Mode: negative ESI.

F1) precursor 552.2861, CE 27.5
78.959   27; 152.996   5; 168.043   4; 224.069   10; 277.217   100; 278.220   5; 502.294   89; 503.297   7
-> Best ion formula, uncertain: C26H48ClNO7P-.

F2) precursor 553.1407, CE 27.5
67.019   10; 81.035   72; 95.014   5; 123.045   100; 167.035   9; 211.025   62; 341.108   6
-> Best ion formula, uncertain: C21H29O17-.

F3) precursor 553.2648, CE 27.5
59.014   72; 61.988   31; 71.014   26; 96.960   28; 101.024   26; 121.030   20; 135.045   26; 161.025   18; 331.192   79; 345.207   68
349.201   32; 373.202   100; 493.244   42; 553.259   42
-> Best ion formula, uncertain: C28H41O11-.

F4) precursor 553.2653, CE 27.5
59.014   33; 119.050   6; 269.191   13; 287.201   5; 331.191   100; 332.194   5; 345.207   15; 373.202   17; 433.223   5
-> Ion C28H41O11-, likely [M+CH3COO]- of C26H38O9; structure open.

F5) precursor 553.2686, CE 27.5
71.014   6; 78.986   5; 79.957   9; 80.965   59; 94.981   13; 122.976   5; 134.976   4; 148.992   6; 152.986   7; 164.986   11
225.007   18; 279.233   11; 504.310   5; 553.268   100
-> Ion C25H45O11S-, likely [M-H]- of C25H46O11S; structure open. Likely class: Glycerolipids.

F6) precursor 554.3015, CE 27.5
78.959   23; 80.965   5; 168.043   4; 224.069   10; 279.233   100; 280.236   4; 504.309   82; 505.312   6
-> Best ion formula, uncertain: C26H50ClNO7P-.

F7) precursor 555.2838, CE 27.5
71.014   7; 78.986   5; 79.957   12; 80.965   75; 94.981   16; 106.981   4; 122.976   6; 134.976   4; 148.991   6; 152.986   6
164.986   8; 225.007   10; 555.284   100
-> A weak lead: SQMG 16:0, C25H48O11S, [M-H]-.

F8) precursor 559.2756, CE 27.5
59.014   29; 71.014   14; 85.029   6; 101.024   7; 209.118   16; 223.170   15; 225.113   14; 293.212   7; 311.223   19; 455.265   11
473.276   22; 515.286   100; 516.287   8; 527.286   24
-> Ion C27H43O12-, likely [M-H]- of C27H44O12; structure open.

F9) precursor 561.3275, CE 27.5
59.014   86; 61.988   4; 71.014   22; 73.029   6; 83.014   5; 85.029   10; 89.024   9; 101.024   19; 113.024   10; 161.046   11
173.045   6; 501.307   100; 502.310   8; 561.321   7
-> Ion formula C28H49O11-; adduct and structure open.

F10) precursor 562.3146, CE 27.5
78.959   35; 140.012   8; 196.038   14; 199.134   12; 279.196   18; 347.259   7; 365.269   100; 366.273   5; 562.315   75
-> Ion C27H49NO9P-, likely [M-H]- of C27H50NO9P; structure open.

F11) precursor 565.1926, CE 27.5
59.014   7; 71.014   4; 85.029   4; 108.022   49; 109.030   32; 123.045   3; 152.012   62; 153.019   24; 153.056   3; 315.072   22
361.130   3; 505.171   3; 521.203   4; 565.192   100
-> Ion C27H33O13-, likely [M-H]- of C27H34O13; structure open.

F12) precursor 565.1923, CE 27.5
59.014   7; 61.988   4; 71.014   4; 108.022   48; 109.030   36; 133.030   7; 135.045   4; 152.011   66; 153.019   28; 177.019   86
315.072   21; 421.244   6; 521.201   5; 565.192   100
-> Ion C27H33O13-, likely [M-H]- of C27H34O13; structure open.

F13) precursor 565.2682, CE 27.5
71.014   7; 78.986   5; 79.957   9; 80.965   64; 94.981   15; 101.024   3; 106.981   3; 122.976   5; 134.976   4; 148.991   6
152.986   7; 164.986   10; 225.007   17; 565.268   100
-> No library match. No formula scored well. Small ions: 101.024 C4H5O3-, 71.014 C3H3O2-.

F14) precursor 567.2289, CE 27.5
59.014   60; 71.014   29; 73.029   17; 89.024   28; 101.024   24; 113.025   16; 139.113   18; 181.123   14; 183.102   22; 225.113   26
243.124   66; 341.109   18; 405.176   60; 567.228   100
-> Ion formula C24H39O15-; adduct and structure open.

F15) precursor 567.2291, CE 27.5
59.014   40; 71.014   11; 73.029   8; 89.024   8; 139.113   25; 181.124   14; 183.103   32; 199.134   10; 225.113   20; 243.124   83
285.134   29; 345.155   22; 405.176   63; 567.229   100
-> Ion C24H39O15-, likely [M-H]- of C24H40O15; structure open.

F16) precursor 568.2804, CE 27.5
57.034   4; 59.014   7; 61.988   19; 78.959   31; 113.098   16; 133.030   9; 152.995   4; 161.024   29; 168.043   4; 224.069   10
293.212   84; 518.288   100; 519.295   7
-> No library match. No formula scored well. Small ions: 113.098 C7H13O-, 59.014 C2H3O2-.

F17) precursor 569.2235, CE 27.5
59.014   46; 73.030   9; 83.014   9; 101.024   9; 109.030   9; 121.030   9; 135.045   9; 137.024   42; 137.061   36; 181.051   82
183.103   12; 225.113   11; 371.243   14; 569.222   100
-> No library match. No formula scored well. Small ions: 121.030 C7H5O2-, 109.030 C6H5O2-, 101.024 C4H5O3-, 83.014 C4H3O2-, 73.030 C3H5O2-, 59.014 C2H3O2-.

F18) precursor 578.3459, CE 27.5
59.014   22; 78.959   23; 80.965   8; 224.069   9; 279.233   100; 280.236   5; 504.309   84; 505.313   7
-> Best ion formula, uncertain: C28H53NO9P-.

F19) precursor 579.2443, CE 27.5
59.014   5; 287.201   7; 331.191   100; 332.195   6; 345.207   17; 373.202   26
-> Ion C29H39O12-, likely [M-H]- of C29H40O12; structure open.

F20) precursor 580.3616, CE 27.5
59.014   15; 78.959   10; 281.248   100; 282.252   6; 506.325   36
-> Ion formula C28H55NO9P-; adduct and structure open.

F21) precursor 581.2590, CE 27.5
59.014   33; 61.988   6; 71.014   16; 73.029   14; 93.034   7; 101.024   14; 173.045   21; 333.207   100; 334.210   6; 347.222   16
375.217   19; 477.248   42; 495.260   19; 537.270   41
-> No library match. No formula scored well. Losses from the precursor: CO2 to 537.270, C3H2O3 to 495.260. Small ions: 101.024 C4H5O3-, 73.029 C3H5O2-, 71.014 C3H3O2-, 59.014 C2H3O2-.

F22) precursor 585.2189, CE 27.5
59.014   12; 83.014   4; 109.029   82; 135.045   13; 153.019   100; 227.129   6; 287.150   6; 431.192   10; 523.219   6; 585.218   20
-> Best ion formula, uncertain: C27H37O14-.

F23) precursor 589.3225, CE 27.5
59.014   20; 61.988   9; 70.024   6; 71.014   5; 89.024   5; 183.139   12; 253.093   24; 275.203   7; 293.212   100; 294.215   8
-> Ion formula C29H49O12-; adduct and structure open.

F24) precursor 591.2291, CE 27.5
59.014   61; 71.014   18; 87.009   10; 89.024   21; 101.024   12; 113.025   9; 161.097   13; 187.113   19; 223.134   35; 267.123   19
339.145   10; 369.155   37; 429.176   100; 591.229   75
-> Ion C26H39O15-, likely [M-H]- of C26H40O15; structure open.

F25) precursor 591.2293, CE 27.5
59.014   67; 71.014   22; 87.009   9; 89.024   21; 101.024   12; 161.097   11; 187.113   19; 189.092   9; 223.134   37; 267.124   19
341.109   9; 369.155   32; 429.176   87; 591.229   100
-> Ion C26H39O15-, likely [M-H]- of C26H40O15; structure open.

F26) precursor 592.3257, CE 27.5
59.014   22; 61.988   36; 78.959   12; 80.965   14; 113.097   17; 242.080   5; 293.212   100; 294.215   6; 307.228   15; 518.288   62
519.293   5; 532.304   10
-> Ion formula C28H51NO10P-; adduct and structure open.

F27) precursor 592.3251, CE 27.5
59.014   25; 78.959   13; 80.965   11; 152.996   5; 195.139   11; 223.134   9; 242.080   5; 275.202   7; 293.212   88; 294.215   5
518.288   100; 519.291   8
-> Ion formula C28H51NO10P-; adduct and structure open.

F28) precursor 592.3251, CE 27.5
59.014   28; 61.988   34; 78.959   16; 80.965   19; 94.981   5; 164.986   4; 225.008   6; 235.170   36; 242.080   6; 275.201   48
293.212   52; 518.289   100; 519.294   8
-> Ion formula C28H51NO10P-; adduct and structure open.

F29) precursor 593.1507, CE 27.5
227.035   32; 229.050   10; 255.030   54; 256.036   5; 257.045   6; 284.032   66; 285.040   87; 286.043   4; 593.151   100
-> [M-H]- of C27H30O15; a weak lead is kaempferol-3-O-rutinoside, CC1OC(OCC2OC(Oc3c(-c4ccc(O)cc4)oc4cc(O)cc(O)c4c3=O)C(O)C(O)C2O)C(O)C(O)C1O or something close to it.

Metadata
Study organism: Canna indica
Mass spectrometer: Q Exactive
Study: Reference metabolome of Canna indica, several tissues, redundant spectra removed
